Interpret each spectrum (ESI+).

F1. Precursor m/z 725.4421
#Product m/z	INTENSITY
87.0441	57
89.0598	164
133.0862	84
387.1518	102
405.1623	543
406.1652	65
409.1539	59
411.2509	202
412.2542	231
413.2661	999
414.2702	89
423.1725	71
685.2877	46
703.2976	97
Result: Fragments with one fitting formula: 89.0598 C4H9O2+, 87.0441 C4H7O2+. Possible markers: 89.0598 (polyethylene glycol unit). Observed at 5.4 min.

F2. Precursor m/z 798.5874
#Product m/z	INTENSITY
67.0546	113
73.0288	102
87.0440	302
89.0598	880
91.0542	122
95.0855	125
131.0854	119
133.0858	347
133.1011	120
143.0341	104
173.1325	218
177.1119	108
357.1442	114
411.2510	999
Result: Tentative composition C48H80NO8+. Another ion of the same compound would help confirm this. Observed at 5.4 min.
Fragment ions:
- 67.0546 = C5H7+
- 73.0288 = C3H5O2+
- 87.0440 = C4H7O2+
- 91.0542 = C7H7+
- 95.0855 = C7H11+
- 131.0854 = C10H11+
- 143.0341 = C6H7O4+
- 173.1325 = C13H17+
- 411.2510 = C26H35O4+

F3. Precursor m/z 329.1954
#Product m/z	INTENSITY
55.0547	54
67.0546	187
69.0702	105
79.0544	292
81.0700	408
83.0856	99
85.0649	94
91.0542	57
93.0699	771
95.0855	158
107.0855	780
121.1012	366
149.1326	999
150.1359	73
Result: C17H29O6+; most likely C17H28O6 as [M+H]+. No structure assigned. Observed at 5.4 min.
Fragment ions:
- 55.0547 = C4H7+
- 67.0546 = C5H7+
- 69.0702 = C5H9+
- 79.0544 = C6H7+
- 81.0700 = C6H9+
- 83.0856 = C6H11+
- 85.0649 = C5H9O+
- 91.0542 = C7H7+
- 93.0699 = C7H9+
- 95.0855 = C7H11+
- 107.0855 = C8H11+
- 121.1012 = C9H13+
- 149.1326 = C11H17+

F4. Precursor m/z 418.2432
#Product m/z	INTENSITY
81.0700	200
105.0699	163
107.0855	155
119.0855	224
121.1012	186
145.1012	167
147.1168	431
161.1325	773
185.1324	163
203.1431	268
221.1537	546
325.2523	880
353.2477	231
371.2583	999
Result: C20H36NO8+; most likely C20H32O8 as [M+NH4]+. No structure assigned. Observed at 5.4 min.
Fragment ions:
- 81.0700 = C6H9+
- 105.0699 = C8H9+
- 107.0855 = C8H11+
- 119.0855 = C9H11+
- 121.1012 = C9H13+
- 145.1012 = C11H13+
- 147.1168 = C11H15+
- 161.1325 = C12H17+
- 185.1324 = C14H17+
- 203.1431 = C14H19O+
- 221.1537 = C14H21O2+

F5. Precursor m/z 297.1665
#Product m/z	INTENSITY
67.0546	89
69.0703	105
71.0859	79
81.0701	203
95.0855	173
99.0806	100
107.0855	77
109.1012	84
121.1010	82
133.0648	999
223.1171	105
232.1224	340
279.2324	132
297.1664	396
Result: Tentative composition C14H26NaO5+. Another ion of the same compound would help confirm this. Observed at 5.4 min.
Fragment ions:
- 67.0546 = C5H7+
- 69.0703 = C5H9+
- 71.0859 = C5H11+
- 81.0701 = C6H9+
- 95.0855 = C7H11+
- 99.0806 = C6H11O+
- 107.0855 = C8H11+
- 109.1012 = C8H13+
- 121.1010 = C9H13+
- 133.0648 = C9H9O+
- 297.1664 = precursor

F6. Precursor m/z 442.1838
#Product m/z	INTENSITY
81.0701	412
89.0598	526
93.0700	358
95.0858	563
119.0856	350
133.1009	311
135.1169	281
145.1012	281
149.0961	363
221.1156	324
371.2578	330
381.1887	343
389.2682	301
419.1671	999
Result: Fragments with one fitting formula: 145.1012 C11H13+, 135.1169 C10H15+, 119.0856 C9H11+, 95.0858 C7H11+, 93.0700 C7H9+, 89.0598 C4H9O2+, 81.0701 C6H9+. Possible markers: 89.0598 (polyethylene glycol unit). Observed at 5.5 min.

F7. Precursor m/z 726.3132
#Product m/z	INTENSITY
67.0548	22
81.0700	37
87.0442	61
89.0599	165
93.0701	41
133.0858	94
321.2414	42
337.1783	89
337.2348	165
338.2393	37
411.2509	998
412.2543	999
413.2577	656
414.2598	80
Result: Fragments with one fitting formula: 89.0599 C4H9O2+, 87.0442 C4H7O2+. Possible markers: 89.0599 (polyethylene glycol unit). Observed at 5.5 min.

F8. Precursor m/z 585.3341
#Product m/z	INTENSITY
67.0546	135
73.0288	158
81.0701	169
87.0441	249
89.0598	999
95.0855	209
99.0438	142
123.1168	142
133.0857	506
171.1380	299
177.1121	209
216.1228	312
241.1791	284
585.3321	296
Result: Fragments with one fitting formula: 123.1168 C9H15+, 95.0855 C7H11+, 89.0598 C4H9O2+, 87.0441 C4H7O2+, 81.0701 C6H9+, 73.0288 C3H5O2+, 67.0546 C5H7+. Possible markers: 89.0598 (polyethylene glycol unit). Observed at 5.5 min.

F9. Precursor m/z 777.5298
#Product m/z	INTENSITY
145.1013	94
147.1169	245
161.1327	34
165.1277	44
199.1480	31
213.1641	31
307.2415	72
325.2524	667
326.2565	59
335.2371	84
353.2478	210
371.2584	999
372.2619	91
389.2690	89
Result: Tentative composition C48H73O8+. Observed at 5.5 min.
Fragment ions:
- 145.1013 = C11H13+
- 147.1169 = C11H15+
- 165.1277 = C11H17O+
- 307.2415 = C23H31+
- 325.2524 = C23H33O+
- 335.2371 = C24H31O+
- 353.2478 = C24H33O2+
- 371.2584 = C24H35O3+
- 389.2690 = C24H37O4+

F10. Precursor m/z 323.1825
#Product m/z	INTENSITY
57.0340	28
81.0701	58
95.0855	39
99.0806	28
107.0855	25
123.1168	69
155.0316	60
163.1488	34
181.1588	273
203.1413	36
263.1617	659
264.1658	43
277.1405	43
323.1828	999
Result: C16H28NaO5+; most likely C16H28O5 as [M+Na]+. No structure assigned. Observed at 5.5 min.
Fragment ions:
- 57.0340 = C3H5O+
- 81.0701 = C6H9+
- 95.0855 = C7H11+
- 99.0806 = C6H11O+
- 123.1168 = C9H15+
- 155.0316 = C5H8NaO4+
- 163.1488 = C12H19+
- 181.1588 = C12H21O+
- 203.1413 = C12H20NaO+
- 263.1617 = C14H24NaO3+
- 277.1405 = C14H22NaO4+
- 323.1828 = precursor

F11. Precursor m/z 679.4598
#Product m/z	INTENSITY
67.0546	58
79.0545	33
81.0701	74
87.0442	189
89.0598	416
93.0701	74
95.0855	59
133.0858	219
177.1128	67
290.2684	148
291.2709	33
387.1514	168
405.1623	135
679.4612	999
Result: [M+Na]+ of C33H68O12; best candidate, uncertain: PPG (11), CC(O)COC(C)COC(C)COC(C)COC(C)COC(C)COC(C)COC(C)COC(C)COC(C)COC(C)CO. Another ion of the same compound would help confirm this. Observed at 5.5 min.
Fragment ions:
- 67.0546 = C5H7+
- 79.0545 = C6H7+
- 81.0701 = C6H9+
- 87.0442 = C4H7O2+
- 89.0598 = C4H9O2+
- 93.0701 = C7H9+
- 95.0855 = C7H11+
- 177.1128 = C8H17O4+
- 679.4612 = precursor

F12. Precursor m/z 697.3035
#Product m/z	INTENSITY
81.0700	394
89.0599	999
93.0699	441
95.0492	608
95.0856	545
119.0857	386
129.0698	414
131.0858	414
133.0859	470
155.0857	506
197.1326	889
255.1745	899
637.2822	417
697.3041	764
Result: Ranked ion formulas (unconfirmed): C29H49N2O17+, score 0.81; C41H45O10+, score 0.09. Under C29H49N2O17+: peaks explained: 637.2822 C27H45N2O15+, 255.1745 C18H23O+, 197.1326 C15H17+, 155.0857 C12H11+, 131.0858 C10H11+, 129.0698 C10H9+, 119.0857 C9H11+, 95.0856 C7H11+, 95.0492 C6H7O+, 93.0699 C7H9+, 89.0599 C4H9O2+, 81.0700 C6H9+. Losses from the precursor: C2H4O2 to 637.2822. Observed at 5.5 min.

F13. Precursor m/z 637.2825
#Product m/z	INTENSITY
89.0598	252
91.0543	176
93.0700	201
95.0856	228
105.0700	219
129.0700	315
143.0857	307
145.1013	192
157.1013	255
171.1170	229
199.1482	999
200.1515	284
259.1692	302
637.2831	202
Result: Tentative composition C30H46NaO13+. Observed at 5.5 min.
Fragment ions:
- 89.0598 = C4H9O2+
- 91.0543 = C7H7+
- 93.0700 = C7H9+
- 95.0856 = C7H11+
- 105.0700 = C8H9+
- 129.0700 = C10H9+
- 143.0857 = C11H11+
- 145.1013 = C11H13+
- 157.1013 = C12H13+
- 171.1170 = C13H15+
- 199.1482 = C15H19+
- 259.1692 = C17H23O2+
- 637.2831 = precursor

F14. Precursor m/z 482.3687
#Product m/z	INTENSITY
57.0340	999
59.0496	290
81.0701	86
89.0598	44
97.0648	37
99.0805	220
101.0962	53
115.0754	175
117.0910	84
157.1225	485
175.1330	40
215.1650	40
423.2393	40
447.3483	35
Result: C24H52NO8+; most likely C24H48O8 as [M+NH4]+. No structure assigned. Observed at 5.6 min.
Candidates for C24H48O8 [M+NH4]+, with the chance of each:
- C=CCOCC(C)OCC(C)OCC(C)OCC(C)OCC(C)OCC(C)OCC(C)O (in silico) 10%
- 1,5,9,13,17,21,25,29-octaoxacyclodotriacontane, C1COCCCOCCCOCCCOCCCOCCCOCCCOCCCOC1 8%
- other 82%
Fragment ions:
- 57.0340 = C3H5O+
- 59.0496 = C3H7O+
- 81.0701 = C6H9+
- 89.0598 = C4H9O2+
- 99.0805 = C6H11O+
- 101.0962 = C6H13O+
- 115.0754 = C6H11O2+
- 117.0910 = C6H13O2+
- 157.1225 = C9H17O2+
- 175.1330 = C9H19O3+
- 215.1650 = C12H23O3+

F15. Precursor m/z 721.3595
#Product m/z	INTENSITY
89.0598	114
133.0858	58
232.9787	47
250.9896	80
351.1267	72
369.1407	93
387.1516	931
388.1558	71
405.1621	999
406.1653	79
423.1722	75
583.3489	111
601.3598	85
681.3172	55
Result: Ranked ion formulas (unconfirmed): C34H57O16+, score 0.11. Fragments with one fitting formula: 89.0598 C4H9O2+. Observed at 5.6 min.

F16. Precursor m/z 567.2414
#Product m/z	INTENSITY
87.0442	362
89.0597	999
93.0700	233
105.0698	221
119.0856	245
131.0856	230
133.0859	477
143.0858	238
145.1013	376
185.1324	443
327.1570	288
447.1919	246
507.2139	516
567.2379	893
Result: Tentative composition C26H40NaO12+. Observed at 5.6 min.
Fragment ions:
- 87.0442 = C4H7O2+
- 89.0597 = C4H9O2+
- 93.0700 = C7H9+
- 105.0698 = C8H9+
- 119.0856 = C9H11+
- 131.0856 = C10H11+
- 143.0858 = C11H11+
- 145.1013 = C11H13+
- 185.1324 = C14H17+
- 327.1570 = C18H24NaO4+
- 567.2379 = precursor

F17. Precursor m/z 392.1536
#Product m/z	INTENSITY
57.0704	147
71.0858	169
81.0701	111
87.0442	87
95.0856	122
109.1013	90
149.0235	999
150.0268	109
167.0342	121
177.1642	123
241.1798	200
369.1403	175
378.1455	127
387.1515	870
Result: Fragments with one fitting formula: 109.1013 C8H13+, 95.0856 C7H11+, 87.0442 C4H7O2+, 81.0701 C6H9+, 71.0858 C5H11+, 57.0704 C4H9+. Observed at 5.6 min.

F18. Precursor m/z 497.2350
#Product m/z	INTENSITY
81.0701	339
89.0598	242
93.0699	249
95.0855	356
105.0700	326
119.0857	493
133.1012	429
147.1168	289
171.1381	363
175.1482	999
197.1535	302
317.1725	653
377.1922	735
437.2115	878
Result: Ranked ion formulas (unconfirmed): C20H37N2O12+, score 0.13. Losses from the precursor: C6H12O6 to 317.1725. Fragments with one fitting formula: 147.1168 C11H15+, 119.0857 C9H11+, 105.0700 C8H9+, 95.0855 C7H11+, 93.0699 C7H9+, 89.0598 C4H9O2+, 81.0701 C6H9+. Possible markers: 89.0598 (polyethylene glycol unit). Observed at 5.6 min.

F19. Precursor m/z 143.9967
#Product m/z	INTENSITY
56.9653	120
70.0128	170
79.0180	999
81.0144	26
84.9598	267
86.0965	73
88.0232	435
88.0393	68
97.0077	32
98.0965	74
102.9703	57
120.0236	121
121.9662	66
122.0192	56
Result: Fragments with one fitting formula: 79.0180 C5H3O+. Observed at 5.6 min.

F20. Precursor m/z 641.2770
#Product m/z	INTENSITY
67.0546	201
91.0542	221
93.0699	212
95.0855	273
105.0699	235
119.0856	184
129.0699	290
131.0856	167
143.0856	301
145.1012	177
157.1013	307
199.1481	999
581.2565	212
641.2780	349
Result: Ranked ion formulas (unconfirmed): C26H45N2O16+, score 0.23; C31H45O14+, score 0.11. Losses from the precursor: C2H4O2 to 581.2565. Fragments with one fitting formula: 157.1013 C12H13+, 145.1012 C11H13+, 143.0856 C11H11+, 131.0856 C10H11+, 129.0699 C10H9+, 119.0856 C9H11+, 105.0699 C8H9+, 95.0855 C7H11+, 93.0699 C7H9+, 91.0542 C7H7+, 67.0546 C5H7+. Possible markers: 91.0542 (benzyl or tropylium). Observed at 5.6 min.

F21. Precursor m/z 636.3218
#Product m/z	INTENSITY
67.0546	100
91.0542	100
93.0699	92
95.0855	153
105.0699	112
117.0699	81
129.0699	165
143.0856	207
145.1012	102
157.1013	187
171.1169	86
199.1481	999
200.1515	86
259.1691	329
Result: Ranked ion formulas (unconfirmed): C29H50NO14+, score 0.47. Fragments with one fitting formula: 171.1169 C13H15+, 157.1013 C12H13+, 145.1012 C11H13+, 143.0856 C11H11+, 129.0699 C10H9+, 117.0699 C9H9+, 105.0699 C8H9+, 95.0855 C7H11+, 93.0699 C7H9+, 91.0542 C7H7+, 67.0546 C5H7+. Observed at 5.6 min.

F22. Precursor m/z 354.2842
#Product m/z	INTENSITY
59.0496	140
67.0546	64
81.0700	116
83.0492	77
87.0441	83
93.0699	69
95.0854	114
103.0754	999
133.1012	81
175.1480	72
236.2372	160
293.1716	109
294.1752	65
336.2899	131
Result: C17H40NO6+; most likely C17H36O6 as [M+NH4]+. No structure assigned. Class: Organooxygen compounds. This scan alone may not settle the call. Observed at 5.6 min.
Candidates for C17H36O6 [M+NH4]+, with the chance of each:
- CCCCCCOCCOCCOCCOCCOCCOC 11%
- other 89%
Fragment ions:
- 59.0496 = C3H7O+
- 67.0546 = C5H7+
- 81.0700 = C6H9+
- 83.0492 = C5H7O+
- 87.0441 = C4H7O2+
- 93.0699 = C7H9+
- 95.0854 = C7H11+
- 103.0754 = C5H11O2+
- 175.1480 = C13H19+
- 236.2372 = C16H30N+

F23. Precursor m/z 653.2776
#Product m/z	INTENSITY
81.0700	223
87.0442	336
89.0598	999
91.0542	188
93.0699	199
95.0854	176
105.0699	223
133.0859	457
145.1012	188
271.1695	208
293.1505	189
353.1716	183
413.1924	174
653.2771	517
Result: Ranked ion formulas (unconfirmed): C25H50O17P+, score 0.17; C27H45N2O16+, score 0.12. Fragments with one fitting formula: 145.1012 C11H13+, 105.0699 C8H9+, 95.0854 C7H11+, 93.0699 C7H9+, 91.0542 C7H7+, 89.0598 C4H9O2+, 87.0442 C4H7O2+, 81.0700 C6H9+. Possible markers: 91.0542 (benzyl or tropylium), 89.0598 (polyethylene glycol unit). Observed at 5.6 min.

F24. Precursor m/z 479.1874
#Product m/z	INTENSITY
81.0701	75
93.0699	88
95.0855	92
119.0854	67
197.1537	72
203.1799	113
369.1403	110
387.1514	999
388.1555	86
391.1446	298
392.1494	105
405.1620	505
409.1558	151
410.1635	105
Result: Fragments with one fitting formula: 119.0854 C9H11+, 95.0855 C7H11+, 93.0699 C7H9+, 81.0701 C6H9+. Observed at 5.6 min.

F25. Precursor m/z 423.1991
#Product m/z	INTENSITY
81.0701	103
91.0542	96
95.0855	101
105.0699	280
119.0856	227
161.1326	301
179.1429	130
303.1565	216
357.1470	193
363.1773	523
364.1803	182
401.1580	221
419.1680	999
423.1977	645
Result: C20H32NaO8+; most likely C20H32O8 as [M+Na]+. No structure assigned. Class: Carboxylic acids and derivatives. Observed at 5.6 min.
Fragment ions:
- 81.0701 = C6H9+
- 91.0542 = C7H7+
- 95.0855 = C7H11+
- 105.0699 = C8H9+
- 119.0856 = C9H11+
- 161.1326 = C12H17+
- 179.1429 = C12H19O+
- 303.1565 = C16H24NaO4+
- 363.1773 = C18H28NaO6+
- 423.1977 = precursor

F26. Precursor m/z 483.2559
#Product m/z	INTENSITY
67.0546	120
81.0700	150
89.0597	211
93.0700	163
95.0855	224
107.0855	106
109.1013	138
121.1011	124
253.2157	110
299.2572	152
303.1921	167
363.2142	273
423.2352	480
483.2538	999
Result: Tentative composition C23H40NaO9+. Observed at 5.6 min.
Fragment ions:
- 67.0546 = C5H7+
- 81.0700 = C6H9+
- 89.0597 = C4H9O2+
- 93.0700 = C7H9+
- 95.0855 = C7H11+
- 107.0855 = C8H11+
- 109.1013 = C8H13+
- 121.1011 = C9H13+
- 253.2157 = C16H29O2+
- 299.2572 = C18H35O3+
- 303.1921 = C17H28NaO3+
- 363.2142 = C19H32NaO5+
- 423.2352 = C21H36NaO7+
- 483.2538 = precursor

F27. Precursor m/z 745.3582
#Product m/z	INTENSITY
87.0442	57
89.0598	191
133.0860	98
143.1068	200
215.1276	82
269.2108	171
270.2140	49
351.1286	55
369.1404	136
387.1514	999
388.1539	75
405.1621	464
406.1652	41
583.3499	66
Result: Fragments with one fitting formula: 89.0598 C4H9O2+, 87.0442 C4H7O2+. Possible markers: 89.0598 (polyethylene glycol unit). Observed at 5.6 min.

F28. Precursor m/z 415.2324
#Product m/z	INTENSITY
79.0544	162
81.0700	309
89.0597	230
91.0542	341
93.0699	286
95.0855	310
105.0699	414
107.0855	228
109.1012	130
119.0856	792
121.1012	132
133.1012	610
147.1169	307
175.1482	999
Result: C21H35O8+; most likely C21H34O8 as [M+H]+. No structure assigned. Observed at 5.6 min.
Candidates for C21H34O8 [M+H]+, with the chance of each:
- CC(=O)OC(C)C=CC1=C(C)CC(OC2OC(CO)C(O)C(O)C2O)CC1(C)C (in silico) 11%
- other 89%
Fragment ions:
- 79.0544 = C6H7+
- 81.0700 = C6H9+
- 89.0597 = C4H9O2+
- 91.0542 = C7H7+
- 93.0699 = C7H9+
- 95.0855 = C7H11+
- 105.0699 = C8H9+
- 107.0855 = C8H11+
- 109.1012 = C8H13+
- 119.0856 = C9H11+
- 121.1012 = C9H13+
- 147.1169 = C11H15+
- 175.1482 = C13H19+

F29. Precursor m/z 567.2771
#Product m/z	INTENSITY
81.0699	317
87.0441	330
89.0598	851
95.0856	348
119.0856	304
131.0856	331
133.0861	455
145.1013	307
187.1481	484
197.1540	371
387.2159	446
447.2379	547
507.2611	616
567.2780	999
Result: C27H44NaO11+; most likely C27H44O11 as [M+Na]+. No structure assigned. Another ion of the same compound would help confirm this. Observed at 5.7 min.
Fragment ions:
- 81.0699 = C6H9+
- 87.0441 = C4H7O2+
- 89.0598 = C4H9O2+
- 95.0856 = C7H11+
- 119.0856 = C9H11+
- 131.0856 = C10H11+
- 145.1013 = C11H13+
- 187.1481 = C14H19+
- 197.1540 = C12H21O2+
- 387.2159 = C21H32NaO5+
- 507.2611 = C27H39O9+
- 567.2780 = precursor

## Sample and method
Organism or sample type: Homo sapiens
Acquired on: Q Exactive
Study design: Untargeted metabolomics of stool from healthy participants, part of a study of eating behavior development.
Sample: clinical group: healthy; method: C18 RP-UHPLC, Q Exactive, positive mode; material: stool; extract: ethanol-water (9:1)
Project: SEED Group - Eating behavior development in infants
